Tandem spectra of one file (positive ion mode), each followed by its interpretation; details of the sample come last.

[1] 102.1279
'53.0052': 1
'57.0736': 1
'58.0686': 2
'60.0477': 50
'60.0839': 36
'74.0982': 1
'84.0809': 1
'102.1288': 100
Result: Ion formula probably C6H16N+. RT = 5.4 min

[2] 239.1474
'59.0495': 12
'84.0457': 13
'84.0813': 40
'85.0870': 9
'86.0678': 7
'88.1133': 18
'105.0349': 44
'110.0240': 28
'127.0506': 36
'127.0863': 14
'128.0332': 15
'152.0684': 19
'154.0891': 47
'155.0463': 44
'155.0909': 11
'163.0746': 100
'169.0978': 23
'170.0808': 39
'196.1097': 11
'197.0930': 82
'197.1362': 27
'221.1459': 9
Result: Low-mass fragments fit 84.0813 C5H10N+, 59.0495 C3H7O+. Often a marker: 84.0813 (lysine or pipecolate immonium); isomers are possible. RT = 5.4 min

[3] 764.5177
'184.0734': 3
'413.2666': 11
'547.4700': 5
'559.4808': 2
'569.4572': 4
'575.5040': 6
'579.5408': 7 "C40H69NO+•"
'581.4635': 5
'593.4496': 7
'594.4559': 2
'617.1831': 2
'693.4377': 7 "C36H65NNaO8P+•"
'705.4487': 11 "C38H67NaO8P+"
'706.5429': 3
'717.4460': 10
'731.5473': 2
'747.4654': 3
'747.5449': 2
'752.5201': 50
'753.4997': 3
'753.5322': 4
'764.5226': 100 "precursor"
Result: Ion C41H76NNaO8P+, likely [M+Na]+ of C41H76NO8P; structure open. This scan alone may not settle the call. (p = 0.70). RT = 5.5 min

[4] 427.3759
'71.0896': 5
'81.0731': 2
'88.1142': 10
'93.0714': 8
'97.0990': 1
'102.1265': 5
'121.1036': 8
'139.1103': 29
'157.1214': 1
'185.1179': 100 "C10H17O3+"
'203.1323': 14
'288.9303': 4
'297.2325': 4
'297.2440': 20 "C18H33O3+"
'315.2570': 33
'340.2280': 1
'410.4049': 14
'427.3777': 93 "precursor"
Result: Ion C26H51O4+, likely [M+H]+ of C26H50O4; structure open. Class: Fatty Acyls. This scan alone may not settle the call. (p = 0.76). RT = 5.5 min.
Structure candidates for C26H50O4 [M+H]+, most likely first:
- Dioctyl sebacate, CCCCCCCCOC(=O)CCCCCCCCC(=O)OCCCCCCCC: 0.11
- bis (2ethylhexyl) sebacate, CCCCC(CC)COC(=O)CCCCCCCCC(=O)OCC(CC)CCCC: 0.09
- something else: 0.80

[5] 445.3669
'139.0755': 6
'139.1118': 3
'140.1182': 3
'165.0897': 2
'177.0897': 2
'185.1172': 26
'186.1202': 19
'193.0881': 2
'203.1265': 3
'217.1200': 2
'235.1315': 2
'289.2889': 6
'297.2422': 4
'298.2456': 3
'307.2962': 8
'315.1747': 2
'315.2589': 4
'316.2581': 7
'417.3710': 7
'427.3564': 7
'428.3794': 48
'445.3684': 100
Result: Ion formula probably C29H49O3+. This scan alone may not settle the call. RT = 5.5 min

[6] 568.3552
'327.0769': 7 "C18H16O4P+"
'383.1401': 15 "C22H24O4P+"
'439.2028': 51 "C26H32O4P+"
'495.2658': 44 "C30H40O4P+"
'551.3279': 100 "C34H48O4P+"
'568.3533': 15 "precursor"
Result: Ion C34H51NO4P+, likely [M+NH4]+ of C34H47O4P; structure open. (p = 0.90). RT = 5.6 min.
Structure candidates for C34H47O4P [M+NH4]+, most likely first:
- bis(2,4-ditert-butylphenyl) phenyl phosphate, CC(C)(C)c1ccc(OP(=O)(Oc2ccccc2)Oc2ccc(C(C)(C)C)cc2C(C)(C)C)c(C(C)(C)C)c1: 0.22
- CC(C)(C)c1ccc(OP(=O)(Oc2ccc(C(C)(C)C)cc2)Oc2ccc(C(C)(C)C)cc2C(C)(C)C)cc1 (in silico): 0.12
- something else: 0.66

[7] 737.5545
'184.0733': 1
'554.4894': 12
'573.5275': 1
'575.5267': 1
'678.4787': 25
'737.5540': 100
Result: Composition C40H79N2NaO6P+; not identified further. RT = 5.6 min

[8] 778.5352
'146.9817': 1 "C2H5NaO4P+"
'573.4864': 3
'595.4695': 12
'719.4620': 16 "C39H69NaO8P+"
'776.0453': 1
'778.5329': 100 "precursor"
Result: Ion formula probably C42H78NNaO8P+. (p = 0.51). RT = 5.7 min

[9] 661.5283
'264.2673': 11
'280.2628': 4 "C18H34NO+"
'502.4960': 37
'520.5088': 100 "C34H66NO2+"
'600.4729': 5 "C34H67NO5P+"
'643.5182': 15 "C36H72N2O5P+"
'661.5274': 98 "precursor"
Result: Probably PE-Cer 34:1;O2, C36H73N2O6P, as [M+H]+. (p = 0.73). RT = 5.9 min

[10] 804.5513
'146.9814': 1 "C2H5NaO4P+"
'184.0727': 1
'599.5024': 2
'621.4840': 12
'745.4769': 14 "C41H71NaO8P+"
'801.9833': 1
'804.5486': 100 "precursor"
Result: Ion C44H80NNaO8P+, likely [M+Na]+ of C44H80NO8P; structure open. Class: Glycerophospholipids. (p = 0.74). RT = 5.9 min

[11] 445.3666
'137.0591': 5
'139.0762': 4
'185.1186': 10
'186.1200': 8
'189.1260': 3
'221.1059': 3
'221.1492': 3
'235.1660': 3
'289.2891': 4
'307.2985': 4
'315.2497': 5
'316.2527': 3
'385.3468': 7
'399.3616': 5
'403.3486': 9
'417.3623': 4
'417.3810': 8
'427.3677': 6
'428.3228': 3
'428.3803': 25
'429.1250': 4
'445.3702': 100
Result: Composition C29H49O3+; not identified further. This scan alone may not settle the call. RT = 5.9 min

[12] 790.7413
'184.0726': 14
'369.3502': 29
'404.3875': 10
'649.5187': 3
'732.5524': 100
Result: Ion formula probably C54H96NO2+. Some main peaks are unassigned, so the spectrum may be mixed. RT = 6.0 min

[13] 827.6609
'184.0727': 19 "C5H15NO4P+"
'219.1757': 1 "C15H23O+"
'245.1893': 2 "C17H25O+"
'437.1909': 1
'478.3344': 2
'479.3336': 1
'550.3348': 2
'551.3194': 1
'599.5068': 1
'645.4877': 1 "C36H70O7P+"
'699.4341': 1
'740.5376': 1
'740.5645': 1
'806.5446': 2
'806.5683': 1
'806.5983': 2
'809.6615': 1
'810.5413': 1
'827.6618': 100 "precursor"
Result: Ion formula probably C47H92N2O7P+. RT = 6.0 min

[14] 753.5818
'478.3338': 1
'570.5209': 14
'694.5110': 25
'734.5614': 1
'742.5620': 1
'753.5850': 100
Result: Ion formula probably C41H83N2NaO6P+. This scan alone may not settle the call. RT = 6.5 min

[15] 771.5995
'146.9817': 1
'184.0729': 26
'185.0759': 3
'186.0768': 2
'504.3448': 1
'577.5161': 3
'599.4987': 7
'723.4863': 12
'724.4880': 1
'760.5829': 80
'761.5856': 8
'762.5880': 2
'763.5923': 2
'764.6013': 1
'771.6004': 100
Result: Ion formula probably C43H84N2O7P+. Another ion of the same compound would help confirm this. RT = 6.6 min

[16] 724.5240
'119.0861': 2
'121.1018': 2
'129.0546': 2
'131.0854': 2
'133.1017': 2
'157.1012': 1
'171.1168': 2
'203.1797': 6 "C15H23+"
'266.2845': 6 "C18H36N+"
'269.2267': 5 "C20H29+"
'279.2682': 7 "C19H35O+"
'287.2364': 2
'330.2786': 2
'361.2734': 100 "C23H37O3+"
'364.2611': 76 "C18H39NO4P+"
'420.2860': 1
'438.2982': 4
'484.2819': 13 "C25H43NO6P+"
'583.5078': 46 "C39H67O3+"
'706.5153': 7 "C41H73NO6P+"
'722.2136': 2
'724.5243': 92 "precursor"
Result: A weak lead: PE O-36:5, C41H74NO7P, [M+H]+. (p = 0.59). RT = 6.6 min

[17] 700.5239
'263.2363': 1
'266.2834': 3 "C18H36N+"
'279.2684': 4 "C19H35O+"
'306.2792': 1
'337.2737': 80 "C21H37O3+"
'364.2615': 42 "C18H39NO4P+"
'438.2991': 1
'460.2834': 6 "C23H43NO6P+"
'541.4991': 1
'559.5081': 24 "C37H67O3+"
'682.5154': 3 "C39H73NO6P+"
'698.2863': 1
'700.5261': 100 "precursor"
Result: A weak lead: PE O-34:3, C39H74NO7P, [M+H]+. (p = 0.58). RT = 6.7 min

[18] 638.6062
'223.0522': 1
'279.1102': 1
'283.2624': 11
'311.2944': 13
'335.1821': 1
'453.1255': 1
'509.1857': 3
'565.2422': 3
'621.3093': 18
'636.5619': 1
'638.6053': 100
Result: Ion formula probably C40H80NO4+. RT = 6.8 min

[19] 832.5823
'184.0734': 2
'627.5349': 1
'649.5154': 12
'773.5066': 13 "C43H75NaO8P+"
'774.5979': 2
'810.5984': 2
'811.6002': 2
'832.5808': 100 "precursor"
Result: Ion C46H84NNaO8P+, likely [M+Na]+ of C46H84NO8P; structure open. (p = 0.79). RT = 6.8 min

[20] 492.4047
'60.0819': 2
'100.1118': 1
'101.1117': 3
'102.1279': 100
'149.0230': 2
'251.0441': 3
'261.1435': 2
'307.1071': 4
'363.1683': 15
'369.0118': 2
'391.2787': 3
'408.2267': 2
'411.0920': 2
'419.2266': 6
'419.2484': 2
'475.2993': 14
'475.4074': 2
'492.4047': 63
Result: Low-mass fragments fit 102.1279 C6H16N+. Formula candidates: C30H54NO4+ (32% of fragment height). RT = 6.9 min

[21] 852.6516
'184.0747': 8 "C5H15NO4P+"
'627.5379': 2 "C41H71O4+"
'628.5372': 9
'669.4881': 2 "C38H70O7P+"
'669.5200': 1 "C39H74O6P+"
'669.5685': 1
'669.5933': 4 "C41H82O4P+"
'770.5686': 2 "C43H81NO8P+"
'770.5907': 2
'770.6132': 1
'792.5962': 3
'793.4944': 20
'793.5715': 5 "C46H82O8P+"
'793.6023': 2
'794.6063': 31 "C46H85NO7P+"
'812.6099': 2
'821.5457': 1
'834.5573': 1
'834.5949': 1
'835.5969': 3
'849.8961': 2
'852.6450': 100 "precursor"
Result: Ion formula probably C49H91NO8P+. This scan alone may not settle the call. (p = 0.66). RT = 6.9 min

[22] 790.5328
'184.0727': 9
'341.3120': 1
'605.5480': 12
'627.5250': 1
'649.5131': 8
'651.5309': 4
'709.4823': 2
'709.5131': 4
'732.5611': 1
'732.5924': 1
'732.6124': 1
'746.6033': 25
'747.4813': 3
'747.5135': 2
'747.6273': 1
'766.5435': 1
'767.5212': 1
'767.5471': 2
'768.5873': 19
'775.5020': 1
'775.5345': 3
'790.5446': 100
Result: Composition C43H78NNaO8P+; not identified further. Another ion of the same compound would help confirm this. RT = 7.0 min

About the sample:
Organism: Homo sapiens
Study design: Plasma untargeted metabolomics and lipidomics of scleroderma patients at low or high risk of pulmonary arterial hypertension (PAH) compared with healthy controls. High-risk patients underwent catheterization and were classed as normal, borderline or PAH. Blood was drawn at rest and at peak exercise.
Treatment: peak exercise
Clinical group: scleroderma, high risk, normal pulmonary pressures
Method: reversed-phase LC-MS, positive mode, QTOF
Material: plasma
Project: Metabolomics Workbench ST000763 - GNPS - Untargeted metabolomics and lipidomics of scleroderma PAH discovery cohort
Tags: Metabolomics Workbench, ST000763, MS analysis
